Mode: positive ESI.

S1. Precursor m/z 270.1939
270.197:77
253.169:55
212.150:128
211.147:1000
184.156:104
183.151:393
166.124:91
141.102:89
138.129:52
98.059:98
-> Likely formula C12H23N5O2 ([M+H]+, ion C12H24N5O2+). A better scan would help confirm this. Observed at 1.1 min.
Ranked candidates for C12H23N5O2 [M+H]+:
- cyclo(L-Leu-Arg), CC(C)CC1NC(=O)C(CCCNC(=N)N)NC1=O (33%)
- CCC(C)C1NC(=O)C(CCCNC(=N)N)NC1=O (in silico) (6%)
- none of these (61%)

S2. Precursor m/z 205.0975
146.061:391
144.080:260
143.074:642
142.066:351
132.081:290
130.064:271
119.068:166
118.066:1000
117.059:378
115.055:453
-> Losses from the precursor: C2H5NO2 to 130.064. Fragments: 146.061 C9H8NO+, 142.066 C10H8N+, 118.066 C8H8N+, 115.055 C9H7+. Likely formula C11H12N2O2 ([M+H]+, ion C11H13N2O2+). Likely class: Indoles and derivatives. Observed at 1.2 min.
Ranked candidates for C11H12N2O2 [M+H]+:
- Tryptophan, NC(Cc1c[nH]c2ccccc12)C(=O)O (16%)
- none of these (84%)

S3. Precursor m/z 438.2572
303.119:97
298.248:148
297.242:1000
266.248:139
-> Losses from the precursor: C2H8NO4P to 297.242. Tentatively the lipid LPE 15:1 (C20H40NO7P, [M+H]+). Observed at 6.1 min.

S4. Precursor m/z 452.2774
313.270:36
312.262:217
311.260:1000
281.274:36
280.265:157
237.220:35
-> Losses from the precursor: C2H8NO4P to 311.260. Likely formula C21H42NO7P ([M+H]+, ion C21H43NO7P+). Likely class: Glycerophospholipids. Observed at 6.5 min.

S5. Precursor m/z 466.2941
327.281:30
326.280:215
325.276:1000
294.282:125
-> Losses from the precursor: C2H8NO4P to 325.276. Fragments: 325.276 C20H37O3+, 294.282 C19H36NO+. Tentatively the lipid LPE 17:1 (C22H44NO7P, [M+H]+). Observed at 6.7 min.

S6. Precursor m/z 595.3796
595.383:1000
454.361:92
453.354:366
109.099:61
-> [M+Na]+ of C31H56O9; best candidate, uncertain: CCCCCCCCCc1ccc(OCCOCCOCCOCCOCCOCCOCCOCCO)cc1. Another ion of the same compound would help confirm this. Observed at 7.7 min.

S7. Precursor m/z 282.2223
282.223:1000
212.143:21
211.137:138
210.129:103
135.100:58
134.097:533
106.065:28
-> [M+H]+ of C20H27N; best candidate, uncertain: N-phenyl-4-(2,4,4-trimethylpentan-2-yl)aniline, CC(C)(C)CC(C)(C)c1ccc(Nc2ccccc2)cc1. Likely class: Benzene and substituted derivatives. Observed at 9.3 min.
Ranked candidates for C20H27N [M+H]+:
- N-phenyl-4-(2,4,4-trimethylpentan-2-yl)aniline, CC(C)(C)CC(C)(C)c1ccc(Nc2ccccc2)cc1 (58%)
- DBDPA, CC(C)(C)c1ccc(Nc2ccc(C(C)(C)C)cc2)cc1 (10%)
- 4-(2-methylheptan-2-yl)-N-phenylaniline, CCCCCC(C)(C)c1ccc(Nc2ccccc2)cc1 (6%)
- none of these (26%)

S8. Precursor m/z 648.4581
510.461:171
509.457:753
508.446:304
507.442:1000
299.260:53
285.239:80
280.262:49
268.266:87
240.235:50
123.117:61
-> Losses from the precursor: C2H8NO4P to 507.442. Best ion formula, uncertain: C34H67NO8P+. Likely class: Glycerophospholipids. A better scan would help confirm this. Observed at 10.1 min.

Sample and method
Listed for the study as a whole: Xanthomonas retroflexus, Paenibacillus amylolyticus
Acquired on: microTOF LC
This injection: extract: pooled methanol, butanol and ethyl acetate; time: 48 h; medium: 50% tryptic soy agar
Title: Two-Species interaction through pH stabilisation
